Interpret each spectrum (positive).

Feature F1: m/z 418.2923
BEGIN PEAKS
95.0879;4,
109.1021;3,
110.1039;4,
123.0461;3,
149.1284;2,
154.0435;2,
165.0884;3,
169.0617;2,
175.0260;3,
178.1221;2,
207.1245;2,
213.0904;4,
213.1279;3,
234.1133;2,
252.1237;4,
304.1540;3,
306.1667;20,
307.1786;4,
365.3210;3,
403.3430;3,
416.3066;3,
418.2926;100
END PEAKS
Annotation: Low-mass fragments fit 149.1284 C6H17N2O2+. Formula: undetermined. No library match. RT 7.6 min.

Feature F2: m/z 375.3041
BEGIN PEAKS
157.1021;26,
181.1011;8 "C14H13+",
182.1080;9,
194.1089;11 "C15H14+•",
195.1161;30 "C15H15+",
196.1225;14,
197.1328;17 "C15H17+",
207.1178;15,
208.1245;17 "C16H16+•",
209.1316;48 "C16H17+",
210.1376;15,
211.1482;22 "C16H19+",
221.1318;16 "C17H17+",
222.1411;11 "C17H18+•",
223.1477;36 "C17H19+",
234.1405;27 "C18H18+•",
235.1479;66 "C18H19+",
236.1530;17,
249.1637;100 "C19H21+",
250.1714;99 "C19H22+•",
251.1791;50 "C19H23+",
375.3045;84 "C28H39+ (precursor)"
END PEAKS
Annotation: Best ion formula, uncertain: C28H39+. A better scan would help confirm this. RT 8.0 min.

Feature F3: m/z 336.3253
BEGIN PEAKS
95.0863;86 "C7H11+",
97.0651;22 "C6H9O+",
97.0998;44,
100.0750;22 "C5H10NO+",
105.0726;23,
107.0859;36 "C8H11+",
109.1017;100 "C8H13+",
119.0846;26 "C9H11+",
121.1009;35 "C9H13+",
123.1159;40 "C9H15+",
128.1066;27 "C7H14NO+",
133.1013;62 "C10H13+",
135.1181;37,
142.1228;21 "C8H16NO+",
147.1173;49 "C11H15+",
149.1335;20,
161.1328;27 "C12H17+",
175.1461;32,
189.1625;21,
224.1273;33,
301.2892;24 "C22H37+ (loss of H2O + NH3)",
319.3000;57 "C22H39O+ (loss of NH3)"
END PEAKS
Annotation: A weak lead: FA 22:2 amide, C22H41NO, [M+H]+. RT 8.0 min.

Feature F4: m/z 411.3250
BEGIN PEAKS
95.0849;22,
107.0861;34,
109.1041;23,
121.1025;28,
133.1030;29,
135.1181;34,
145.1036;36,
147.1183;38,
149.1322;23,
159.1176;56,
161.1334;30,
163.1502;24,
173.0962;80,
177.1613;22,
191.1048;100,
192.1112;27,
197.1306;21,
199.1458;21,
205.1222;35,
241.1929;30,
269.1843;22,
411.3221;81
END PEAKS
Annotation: Low-mass fragments fit 149.1322 C11H17+, 107.0861 C8H11+, 95.0849 C7H11+. Formula: undetermined. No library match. RT 8.0 min.

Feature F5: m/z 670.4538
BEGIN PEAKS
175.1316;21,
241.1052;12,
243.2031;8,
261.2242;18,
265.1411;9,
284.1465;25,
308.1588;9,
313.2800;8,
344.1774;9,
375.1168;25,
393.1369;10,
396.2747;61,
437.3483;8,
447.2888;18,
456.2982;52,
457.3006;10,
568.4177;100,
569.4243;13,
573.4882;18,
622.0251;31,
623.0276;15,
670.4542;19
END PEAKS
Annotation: Formula: undetermined. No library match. RT 8.1 min.

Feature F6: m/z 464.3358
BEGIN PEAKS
121.0999;9,
135.0795;6 "C9H11O+",
137.0608;6,
149.0962;18 "C10H13O+",
163.1133;14,
173.0944;7,
177.0906;9 "C11H13O2+",
179.0712;6,
187.1455;6,
190.1226;28 "C12H16NO+",
191.1069;45 "C12H15O2+",
208.1312;9,
209.1209;9,
232.1312;27,
250.1456;100,
251.1458;13,
278.1391;27 "C15H20NO4+",
296.1510;10,
306.2026;11,
352.2103;19 "C19H30NO5+",
445.3699;6,
464.3397;11 "C27H46NO5+ (precursor)"
END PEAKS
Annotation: Best ion formula, uncertain: C27H46NO5+. A better scan would help confirm this. RT 7.9 min.

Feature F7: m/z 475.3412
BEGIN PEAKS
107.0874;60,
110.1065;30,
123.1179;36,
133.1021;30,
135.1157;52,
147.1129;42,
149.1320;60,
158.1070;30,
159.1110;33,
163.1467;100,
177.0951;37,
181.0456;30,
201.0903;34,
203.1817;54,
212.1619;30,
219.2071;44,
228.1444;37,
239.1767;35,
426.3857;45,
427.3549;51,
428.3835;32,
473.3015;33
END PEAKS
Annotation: Low-mass fragments fit 149.1320 C11H17+, 147.1129 C6H15N2O2+. Formula: undetermined. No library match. RT 7.7 min.

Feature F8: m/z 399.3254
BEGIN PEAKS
95.0866;32,
107.0860;45 "C8H11+",
109.1007;30 "C8H13+",
119.0858;19 "C9H11+",
121.1004;39 "C9H13+",
133.1013;52 "C10H13+",
135.1167;100 "C10H15+",
147.1168;75 "C11H15+",
149.1309;36,
161.1321;30 "C12H17+",
163.1493;20,
175.1480;25 "C13H19+",
177.1282;29 "C12H17O+",
177.1615;19,
181.1224;31 "C11H17O2+",
189.1644;40 "C14H21+",
191.1780;20,
195.1373;40 "C12H19O2+",
203.1787;62 "C15H23+",
207.1364;34,
217.1952;21 "C16H25+",
399.3262;24 "C27H43O2+ (precursor)"
END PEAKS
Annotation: Best ion formula, uncertain: C27H43O2+. RT 7.8 min.

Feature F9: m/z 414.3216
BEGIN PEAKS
95.0887;5,
100.0399;13 "C4H6NO2+",
102.0553;38 "C4H8NO2+",
105.0723;7,
123.1192;9,
149.1314;7 "C11H17+",
151.0749;5 "C9H11O2+",
154.0535;6,
157.0990;5,
162.0749;24,
170.1091;6,
172.0606;100 "C7H10NO4+",
190.0688;15,
191.1843;14,
193.0869;10,
214.1772;21,
215.1837;10,
274.1963;7,
284.1783;8,
371.3258;5,
412.3624;5,
414.3272;19
END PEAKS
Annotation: Best ion formula, uncertain: C23H44NO5+. RT 7.5 min.

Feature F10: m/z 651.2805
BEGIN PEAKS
459.2137;1 "C24H31N2O7+",
460.2262;2 "C32H30NO2+",
533.2523;4,
534.2573;1,
591.2604;12 "C35H35N4O5+ (loss of C2H4O2)",
592.2626;4,
593.2744;24 "C35H37N4O5+ (loss of C2H2O2)",
594.2791;8,
595.2817;2,
651.2801;100 "C37H39N4O7+ (precursor)"
END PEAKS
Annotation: Best ion formula, uncertain: C37H39N4O7+. A better scan would help confirm this. RT 7.6 min.

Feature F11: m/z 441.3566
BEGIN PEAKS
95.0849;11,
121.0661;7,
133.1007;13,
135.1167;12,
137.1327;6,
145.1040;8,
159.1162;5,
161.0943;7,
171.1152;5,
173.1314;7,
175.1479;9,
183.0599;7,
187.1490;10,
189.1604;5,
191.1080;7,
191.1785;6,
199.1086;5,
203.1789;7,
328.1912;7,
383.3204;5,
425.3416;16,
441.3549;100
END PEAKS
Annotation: Low-mass fragments fit 159.1162 C12H15+, 137.1327 C10H17+, 135.1167 C10H15+, 133.1007 C10H13+, 95.0849 C7H11+. Formula: undetermined. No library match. RT 8.1 min.

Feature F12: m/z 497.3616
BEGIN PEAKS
121.1011;12 "C9H13+",
125.0583;12,
133.1031;12,
135.0809;23 "C9H11O+",
139.0385;10 "C7H7O3+",
149.1323;13 "C11H17+",
159.1165;12 "C12H15+",
175.1497;11,
184.0625;24,
185.1330;16 "C14H17+",
189.1632;100 "C14H21+",
203.1834;14,
211.1507;11,
215.1450;23,
221.0417;13,
229.1597;39 "C16H21O+",
230.1574;12,
233.1501;38,
243.2096;15 "C18H27+",
247.1700;17 "C16H23O2+",
479.3580;15,
495.3461;13
END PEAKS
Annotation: Best ion formula, uncertain: C32H49O4+. RT 7.8 min.

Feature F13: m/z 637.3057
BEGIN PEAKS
147.1142;8,
239.0416;8,
334.1983;7,
337.0245;41,
393.0876;40 "C15H23O8P2+",
394.0939;12,
467.2062;10,
469.1156;21 "C21H27O8P2+",
493.2547;8,
525.1774;47 "C25H35O8P2+",
526.1782;15,
537.2524;11 "C28H43O6P2+",
547.2352;11 "C29H41O6P2+ (loss of C4H10O2)",
551.2637;8,
552.2764;32 "C29H46O6P2+•",
561.2388;12,
577.3965;7,
579.2521;14,
581.2426;100 "C29H43O8P2+ (loss of C4H8)",
582.2493;31 "C29H44O8P2+•",
635.2925;24,
637.3004;19 "C33H51O8P2+ (precursor)"
END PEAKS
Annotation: Best ion formula, uncertain: C33H51O8P2+. RT 7.6 min.
Chance of each structure for C33H50O8P2 [M+H]+: 0.47 CC(C)(C)c1ccc(OP2(=O)OCC3(CO2)COP(=O)(Oc2ccc(C(C)(C)C)cc2C(C)(C)C)OC3)c(C(C)(C)C)c1; 0.53 none of these

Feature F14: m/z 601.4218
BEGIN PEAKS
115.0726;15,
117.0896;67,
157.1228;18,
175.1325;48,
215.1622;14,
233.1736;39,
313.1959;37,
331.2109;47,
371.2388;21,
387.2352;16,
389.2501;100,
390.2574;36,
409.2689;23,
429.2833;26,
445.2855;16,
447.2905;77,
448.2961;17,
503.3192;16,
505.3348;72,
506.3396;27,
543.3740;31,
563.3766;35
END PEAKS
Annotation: Best ion formula, uncertain: C40H57O4+. A better scan would help confirm this. RT 7.6 min.

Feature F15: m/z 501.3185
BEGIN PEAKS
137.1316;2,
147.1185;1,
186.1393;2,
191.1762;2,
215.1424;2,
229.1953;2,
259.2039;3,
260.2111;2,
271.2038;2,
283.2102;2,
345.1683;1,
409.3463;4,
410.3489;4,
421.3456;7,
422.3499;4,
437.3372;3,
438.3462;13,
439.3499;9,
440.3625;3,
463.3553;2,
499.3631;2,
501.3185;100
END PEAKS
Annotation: Low-mass fragments fit 137.1316 C10H17+. Formula: undetermined. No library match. RT 8.0 min.

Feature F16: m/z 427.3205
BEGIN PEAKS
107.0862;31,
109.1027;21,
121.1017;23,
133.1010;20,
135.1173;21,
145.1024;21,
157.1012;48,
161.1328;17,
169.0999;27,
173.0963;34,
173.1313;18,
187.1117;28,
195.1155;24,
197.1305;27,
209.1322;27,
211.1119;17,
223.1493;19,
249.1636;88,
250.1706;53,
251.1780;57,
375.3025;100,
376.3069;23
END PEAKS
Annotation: Best ion formula, uncertain: C28H43O3+. RT 8.0 min.

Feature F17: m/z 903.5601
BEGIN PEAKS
503.2413;11,
504.2518;10 "C34H34NO3+",
504.3258;7 "C36H42NO+",
521.2508;10 "C31H37O7+",
537.2482;39 "C32H33N4O4+",
538.2554;52 "C29H36N3O7+",
539.2583;21,
540.2670;8,
565.2435;48 "C33H33N4O5+",
566.2439;15,
581.2716;18,
607.2549;23 "C35H35N4O6+",
608.2517;9,
624.2695;8 "C36H38N3O7+",
625.2644;100 "C35H37N4O7+",
626.2686;25,
627.2632;9,
799.5547;6 "C52H71N4O3+",
885.5573;16,
886.5632;6,
901.4653;12,
903.5638;58 "C55H75N4O7+ (precursor)"
END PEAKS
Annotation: Ion C55H75N4O7+, likely [M+H]+ of C55H74N4O7; structure open. A better scan would help confirm this. RT 7.5 min.
Chance of each structure for C55H74N4O7 [M+H]+: 0.38 C=Cc1c(C)c2cc3nc(c4c5nc(cc6[nH]c(cc1[nH]2)c(C)c6CC)C(C)=C5C(=O)OC4(O)C(=O)OC)C(CCC(=O)OCC=C(C)CCCC(C)CCCC(C)CCCC(C)C)C3C; 0.62 none of these

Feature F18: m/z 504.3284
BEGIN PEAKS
131.0865;7,
161.0621;6,
169.0825;6 "C7H14NaO3+",
179.0723;8 "C13H9N+•",
181.1212;26 "C11H17O2+",
182.1227;6,
190.1217;8 "C12H16NO+",
197.0793;35 "C8H14NaO4+",
208.1327;17 "C12H18NO2+",
223.1424;7,
236.1279;35 "C13H18NO3+",
249.1096;6 "C12H18NaO4+",
252.1225;7 "C13H18NO4+",
254.1416;18,
255.1400;6,
332.1837;15 "C17H27NNaO4+",
390.1870;13 "C19H29NNaO6+",
392.2046;23 "C19H31NNaO6+",
444.3087;34 "C25H43NNaO4+ (loss of C2H4O2)",
501.3104;7,
502.3136;10,
504.3300;100 "C27H47NNaO6+ (precursor)"
END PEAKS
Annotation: Best ion formula, uncertain: C27H47NNaO6+. RT 7.5 min.

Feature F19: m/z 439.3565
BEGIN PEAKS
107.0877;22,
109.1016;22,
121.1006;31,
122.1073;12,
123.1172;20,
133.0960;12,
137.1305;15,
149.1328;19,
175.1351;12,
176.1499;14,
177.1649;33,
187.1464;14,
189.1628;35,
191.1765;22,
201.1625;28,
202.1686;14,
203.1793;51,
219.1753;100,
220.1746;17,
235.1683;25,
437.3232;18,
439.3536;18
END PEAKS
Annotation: Composition C30H47O2+; not identified further. RT 7.9 min.

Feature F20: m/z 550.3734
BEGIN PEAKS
146.0620;12,
148.0749;12 "C9H10NO+",
165.0887;11,
171.0632;10,
192.0626;25,
216.1377;22 "C14H18NO+",
217.1161;12,
258.1485;13 "C16H20NO2+",
262.1381;11,
263.0893;70,
276.1574;74,
277.1629;12,
304.1543;73 "C17H22NO4+",
305.1559;27,
309.2835;11,
322.1660;47 "C17H24NO5+",
332.2189;39,
333.2311;15 "C20H31NO3+•",
360.2221;10,
378.2262;100 "C21H32NO5+",
379.2308;29,
490.3438;12
END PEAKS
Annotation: Best ion formula, uncertain: C31H52NO7+. A better scan would help confirm this. RT 7.8 min.

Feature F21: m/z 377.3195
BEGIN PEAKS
107.0886;5,
131.0894;6,
135.1186;7,
142.0763;11,
149.1337;23,
157.1018;100 "C12H13+",
158.1051;14,
159.1185;49,
160.1196;5,
163.1467;6,
171.1166;14 "C13H15+",
185.1337;6,
197.1323;9 "C15H17+",
209.1349;6,
223.1474;9 "C17H19+",
225.1670;5,
237.1627;7 "C18H21+",
249.1642;4 "C19H21+",
251.1833;6,
252.1861;5,
253.1933;6,
377.3198;52 "C28H41+ (precursor)"
END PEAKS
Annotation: Composition C28H41+; not identified further. A better scan would help confirm this. RT 8.1 min.

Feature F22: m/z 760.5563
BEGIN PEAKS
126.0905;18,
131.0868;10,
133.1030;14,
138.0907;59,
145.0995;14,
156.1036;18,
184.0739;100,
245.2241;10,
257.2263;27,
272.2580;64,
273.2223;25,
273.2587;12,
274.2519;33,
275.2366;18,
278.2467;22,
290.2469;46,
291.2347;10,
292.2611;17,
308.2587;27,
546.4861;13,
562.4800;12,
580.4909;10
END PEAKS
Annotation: Formula: undetermined. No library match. RT 7.9 min.

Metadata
Organism: Atta texana
Mass spectrometer: maXis
Material: fungus garden
Setting: fungus garden layer B
Method: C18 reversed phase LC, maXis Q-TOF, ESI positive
Extract: dichloromethane-methanol (2:1)
Study: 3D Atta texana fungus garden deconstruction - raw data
